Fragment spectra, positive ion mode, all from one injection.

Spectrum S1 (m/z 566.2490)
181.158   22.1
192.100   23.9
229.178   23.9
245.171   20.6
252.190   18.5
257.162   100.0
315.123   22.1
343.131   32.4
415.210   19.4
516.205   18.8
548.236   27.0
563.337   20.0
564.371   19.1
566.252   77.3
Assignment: Losses from the precursor: H2O to 548.236. Candidate ion formulas, none certain: C30H36N3O8+ (score 0.11, explains 86%). Elutes at 5.2 min.

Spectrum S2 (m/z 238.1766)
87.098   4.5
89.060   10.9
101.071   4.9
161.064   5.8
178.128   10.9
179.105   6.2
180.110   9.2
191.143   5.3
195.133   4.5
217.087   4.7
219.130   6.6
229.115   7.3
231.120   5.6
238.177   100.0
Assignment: The ion is C12H25NNaO2+. This ion alone may not settle the call. Elutes at 4.5 min.

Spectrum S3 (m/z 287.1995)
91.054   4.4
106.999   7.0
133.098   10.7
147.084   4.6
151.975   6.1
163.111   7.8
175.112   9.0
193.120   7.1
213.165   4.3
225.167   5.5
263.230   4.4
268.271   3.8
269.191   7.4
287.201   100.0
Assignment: Best ion formula, uncertain: C19H27O2+. Elutes at 5.5 min.

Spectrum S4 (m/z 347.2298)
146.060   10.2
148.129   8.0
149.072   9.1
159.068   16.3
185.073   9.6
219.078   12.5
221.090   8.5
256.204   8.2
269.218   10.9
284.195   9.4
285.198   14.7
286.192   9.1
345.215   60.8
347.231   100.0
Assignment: Best ion formula, uncertain: C20H31N2O3+. This scan alone may not settle the call. Elutes at 4.8 min.

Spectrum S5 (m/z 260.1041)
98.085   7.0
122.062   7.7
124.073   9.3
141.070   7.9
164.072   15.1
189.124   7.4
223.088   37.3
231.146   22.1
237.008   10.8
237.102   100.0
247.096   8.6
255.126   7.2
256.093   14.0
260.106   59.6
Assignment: Low-mass fragments fit 141.070 C11H9+. Elutes at 3.7 min.

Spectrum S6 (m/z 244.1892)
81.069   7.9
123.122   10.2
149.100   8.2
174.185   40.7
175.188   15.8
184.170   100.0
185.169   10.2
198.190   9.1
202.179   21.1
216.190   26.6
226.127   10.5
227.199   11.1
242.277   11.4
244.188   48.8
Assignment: Best ion formula, uncertain: C13H26NO3+. This scan alone may not settle the call. Elutes at 5.2 min.

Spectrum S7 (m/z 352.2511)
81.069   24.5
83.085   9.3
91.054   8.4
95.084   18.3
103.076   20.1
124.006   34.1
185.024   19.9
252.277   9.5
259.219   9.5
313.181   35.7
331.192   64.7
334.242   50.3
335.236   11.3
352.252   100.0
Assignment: Best ion formula, uncertain: C17H38NO4S+. Elutes at 5.3 min.

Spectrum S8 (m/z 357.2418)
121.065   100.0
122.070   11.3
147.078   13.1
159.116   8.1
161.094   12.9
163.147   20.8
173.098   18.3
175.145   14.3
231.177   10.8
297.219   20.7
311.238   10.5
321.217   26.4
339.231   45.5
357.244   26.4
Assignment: Likely formula C23H32O3 ([M+H]+, ion C23H33O3+). Estimated probability 0.80. Elutes at 5.3 min.
Chance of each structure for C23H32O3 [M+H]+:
  CCC12CCC3C4CCC(=O)C=C4C(CO)CC3C1CCC21C=CCO1 (0.14)
  CCCCOC1CC2C(CCC3(C)C(=O)CCC23)C2(C)C=CC(=O)C=C12 (0.07)
  COc1ccc2c(c1)CCC1C2CCC2(C)C(O)C3CC12CCC3(C)O (0.03)
  other (0.76)
Annotated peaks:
  121.065: C8H9O+
  159.116: C12H15+
  163.147: C12H19+
  297.219: C21H29O+ loss of C2H4O2
  311.238: C22H31O+ loss of CH2O2
  321.217: C23H29O+ loss of 2 H2O
  339.231: C23H31O2+ loss of H2O
  357.244: C23H33O3+ (precursor)

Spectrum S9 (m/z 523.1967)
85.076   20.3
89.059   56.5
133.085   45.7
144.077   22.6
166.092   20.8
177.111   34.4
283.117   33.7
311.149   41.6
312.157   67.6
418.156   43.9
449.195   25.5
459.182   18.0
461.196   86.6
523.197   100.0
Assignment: Losses from the precursor: CH2O2 + H2O to 459.182, C2H2O3 to 449.195. Low-mass fragments fit 89.059 C4H9O2+, 85.076 C4H9N2+. Often a marker: 89.059 (polyethylene glycol unit); isomers are possible. Elutes at 3.8 min.

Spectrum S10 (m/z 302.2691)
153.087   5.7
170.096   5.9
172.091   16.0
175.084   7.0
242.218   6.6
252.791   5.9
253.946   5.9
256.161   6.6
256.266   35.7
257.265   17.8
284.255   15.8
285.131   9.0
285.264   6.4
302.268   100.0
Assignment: Best ion formula, uncertain: C17H36NO3+. Elutes at 4.8 min.

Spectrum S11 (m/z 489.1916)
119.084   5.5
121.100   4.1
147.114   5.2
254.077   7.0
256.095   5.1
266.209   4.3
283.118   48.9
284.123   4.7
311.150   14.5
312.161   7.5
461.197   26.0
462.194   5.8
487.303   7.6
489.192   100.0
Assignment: Losses from the precursor: CO to 461.197. Elutes at 4.4 min.

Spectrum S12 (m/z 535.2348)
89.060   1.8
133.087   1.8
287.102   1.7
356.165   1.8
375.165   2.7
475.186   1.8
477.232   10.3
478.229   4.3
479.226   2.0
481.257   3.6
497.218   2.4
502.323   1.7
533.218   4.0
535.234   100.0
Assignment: Low-mass fragments fit 89.060 C4H9O2+. Often a marker: 89.060 (polyethylene glycol unit); isomers are possible. Elutes at 2.7 min.

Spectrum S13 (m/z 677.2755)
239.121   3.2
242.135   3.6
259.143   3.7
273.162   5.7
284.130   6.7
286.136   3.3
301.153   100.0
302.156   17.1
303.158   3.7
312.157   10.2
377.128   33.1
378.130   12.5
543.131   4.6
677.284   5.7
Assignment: Candidate ion formulas, none certain: C29H45N2O16+ (score 0.15, explains 87%). Elutes at 4.6 min.

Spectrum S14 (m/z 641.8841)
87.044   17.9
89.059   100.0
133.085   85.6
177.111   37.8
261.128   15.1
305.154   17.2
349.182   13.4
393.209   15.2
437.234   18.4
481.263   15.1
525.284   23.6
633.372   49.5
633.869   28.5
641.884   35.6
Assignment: Low-mass fragments fit 89.059 C4H9O2+, 87.044 C4H7O2+. Often a marker: 89.059 (polyethylene glycol unit); isomers are possible. Elutes at 3.4 min.

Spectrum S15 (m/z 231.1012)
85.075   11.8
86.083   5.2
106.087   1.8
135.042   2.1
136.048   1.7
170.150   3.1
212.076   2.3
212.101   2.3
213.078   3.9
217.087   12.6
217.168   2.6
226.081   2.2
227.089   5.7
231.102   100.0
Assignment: Best ion formula, uncertain: C14H15O3+. Elutes at 3.8 min.

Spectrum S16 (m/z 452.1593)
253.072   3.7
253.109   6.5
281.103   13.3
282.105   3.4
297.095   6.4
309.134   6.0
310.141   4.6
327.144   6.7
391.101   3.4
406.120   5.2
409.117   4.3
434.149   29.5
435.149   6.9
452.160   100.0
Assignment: Losses from the precursor: H2O to 434.149. Elutes at 3.3 min.

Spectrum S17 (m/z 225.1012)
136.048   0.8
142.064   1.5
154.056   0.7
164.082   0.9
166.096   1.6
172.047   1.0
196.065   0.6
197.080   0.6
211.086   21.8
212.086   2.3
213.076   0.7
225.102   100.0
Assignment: Low-mass fragments fit 142.064 C10H8N+. Candidate ion formulas, none certain: C14H13N2O+ (score 0.40, explains 40%). Elutes at 3.6 min.

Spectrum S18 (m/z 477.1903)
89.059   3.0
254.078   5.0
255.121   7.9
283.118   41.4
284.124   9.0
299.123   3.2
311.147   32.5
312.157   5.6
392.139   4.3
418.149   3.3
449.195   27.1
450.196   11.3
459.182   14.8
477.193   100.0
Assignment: Best ion formula, uncertain: C21H29N6O5S+. Estimated probability 0.58. Elutes at 4.1 min.
Chance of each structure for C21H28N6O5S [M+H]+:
  CCCc1nc(C)c2c(=O)[nH]c(-c3cc(S(=O)(=O)NCCNC(C)=O)ccc3OCC)nn12 (in silico) (0.11)
  other (0.89)
Annotated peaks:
  299.123: C14H15N6O2+
  392.139: C17H22N5O4S+ loss of C4H7NO
  418.149: C19H24N5O4S+ loss of C2H5NO
  449.195: C20H29N6O4S+ loss of CO
  459.182: C21H27N6O4S+ loss of H2O
  477.193: C21H29N6O5S+ (precursor)

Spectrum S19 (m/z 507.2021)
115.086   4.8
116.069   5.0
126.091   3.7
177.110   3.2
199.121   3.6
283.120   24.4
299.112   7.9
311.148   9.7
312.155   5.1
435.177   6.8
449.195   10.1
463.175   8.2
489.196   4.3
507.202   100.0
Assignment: Likely formula C22H30N6O6S ([M+H]+, ion C22H31N6O6S+). Class: Benzene and substituted derivatives. Estimated probability 0.75. Elutes at 4.0 min.
Chance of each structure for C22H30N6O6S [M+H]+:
  CCCc1nc(C)c2c(=O)[nH]c(-c3cc(S(=O)(=O)NCCNC(=O)C(C)O)ccc3OCC)nn12 (in silico) (0.20)
  other (0.80)
Annotated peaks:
  115.086: C5H11N2O+
  126.091: C7H12NO+
  199.121: C13H15N2+
  449.195: C20H29N6O4S+ loss of C2H2O2
  463.175: C20H27N6O5S+ loss of C2H4O
  507.202: C22H31N6O6S+ (precursor)

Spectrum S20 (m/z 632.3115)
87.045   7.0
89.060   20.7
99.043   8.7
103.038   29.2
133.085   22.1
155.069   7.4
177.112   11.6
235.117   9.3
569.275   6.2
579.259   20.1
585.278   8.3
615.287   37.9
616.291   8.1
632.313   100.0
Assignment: Low-mass fragments fit 103.038 C4H7O3+, 89.060 C4H9O2+. Often a marker: 89.060 (polyethylene glycol unit); isomers are possible. Candidate ion formulas, none certain: C32H46N3O10+ (score 0.10, explains 92%). Elutes at 2.9 min.

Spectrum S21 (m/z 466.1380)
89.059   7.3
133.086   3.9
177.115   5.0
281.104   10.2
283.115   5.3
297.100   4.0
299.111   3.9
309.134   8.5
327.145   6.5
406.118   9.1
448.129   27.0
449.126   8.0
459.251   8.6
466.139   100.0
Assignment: Losses from the precursor: C2H4O2 to 406.118. Low-mass fragments fit 89.059 C4H9O2+. Often a marker: 89.059 (polyethylene glycol unit); isomers are possible. Elutes at 3.3 min.

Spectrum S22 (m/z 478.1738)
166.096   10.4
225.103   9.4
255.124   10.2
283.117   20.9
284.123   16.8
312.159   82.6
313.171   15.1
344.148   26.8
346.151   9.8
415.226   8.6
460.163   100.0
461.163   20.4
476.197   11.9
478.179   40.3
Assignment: Losses from the precursor: H2O to 460.163. Elutes at 4.4 min.

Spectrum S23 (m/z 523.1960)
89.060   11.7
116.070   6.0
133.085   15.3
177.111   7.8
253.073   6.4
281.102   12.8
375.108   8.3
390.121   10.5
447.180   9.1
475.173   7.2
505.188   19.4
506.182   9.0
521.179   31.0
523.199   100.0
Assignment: Low-mass fragments fit 116.070 C5H10NO2+, 89.060 C4H9O2+. Often a marker: 89.060 (polyethylene glycol unit); isomers are possible. Elutes at 3.3 min.

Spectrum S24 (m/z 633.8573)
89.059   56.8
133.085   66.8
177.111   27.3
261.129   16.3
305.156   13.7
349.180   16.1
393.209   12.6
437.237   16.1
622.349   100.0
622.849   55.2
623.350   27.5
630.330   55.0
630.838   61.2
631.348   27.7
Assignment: Low-mass fragments fit 89.059 C4H9O2+. Often a marker: 89.059 (polyethylene glycol unit); isomers are possible. Elutes at 3.4 min.

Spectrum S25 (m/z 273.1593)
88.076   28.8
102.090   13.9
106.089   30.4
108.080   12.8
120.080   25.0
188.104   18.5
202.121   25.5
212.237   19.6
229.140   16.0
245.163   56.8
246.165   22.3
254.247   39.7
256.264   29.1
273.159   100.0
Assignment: Best ion formula, uncertain: C16H21N2O2+. Elutes at 5.0 min.

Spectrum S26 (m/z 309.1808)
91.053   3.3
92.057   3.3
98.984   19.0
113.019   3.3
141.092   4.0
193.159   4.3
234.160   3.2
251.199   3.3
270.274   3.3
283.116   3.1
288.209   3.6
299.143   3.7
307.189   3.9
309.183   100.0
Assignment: Best ion formula, uncertain: C19H26NaO2+. This ion alone may not settle the call. Elutes at 5.5 min.

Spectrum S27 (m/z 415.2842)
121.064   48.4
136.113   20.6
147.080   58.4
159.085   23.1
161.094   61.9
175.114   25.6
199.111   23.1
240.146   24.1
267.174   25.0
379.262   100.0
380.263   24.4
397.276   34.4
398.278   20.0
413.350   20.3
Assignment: Best ion formula, uncertain: C26H39O4+. Some main peaks are unassigned, so the spectrum may be mixed. Elutes at 4.4 min.

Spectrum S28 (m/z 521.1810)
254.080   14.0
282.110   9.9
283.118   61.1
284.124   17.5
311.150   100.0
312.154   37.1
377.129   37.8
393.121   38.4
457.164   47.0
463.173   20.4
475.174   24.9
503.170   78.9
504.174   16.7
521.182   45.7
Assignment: Losses from the precursor: H2O to 503.170, CH2O2 to 475.174, CH2O2 + H2O to 457.164. Candidate ion formulas, none certain: C30H25N4O5+ (score 0.27, explains 97%). Elutes at 4.0 min.

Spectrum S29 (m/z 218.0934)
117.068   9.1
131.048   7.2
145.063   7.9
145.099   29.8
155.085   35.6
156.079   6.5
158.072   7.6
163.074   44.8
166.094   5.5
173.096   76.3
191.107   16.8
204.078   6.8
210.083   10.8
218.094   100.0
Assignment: Low-mass fragments fit 155.085 C12H11+. Candidate ion formulas, none certain: C9H17NO3P+ (score 0.32, explains 53%). Elutes at 3.6 min.

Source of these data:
Organism or sample type: Homo sapiens
Mass spectrometer: maXis impact HD
Run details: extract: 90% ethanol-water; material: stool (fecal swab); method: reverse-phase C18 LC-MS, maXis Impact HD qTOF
Study: American Gut Phase 1 - Metabolomics
Tags: human, stool, fecal, metabolome
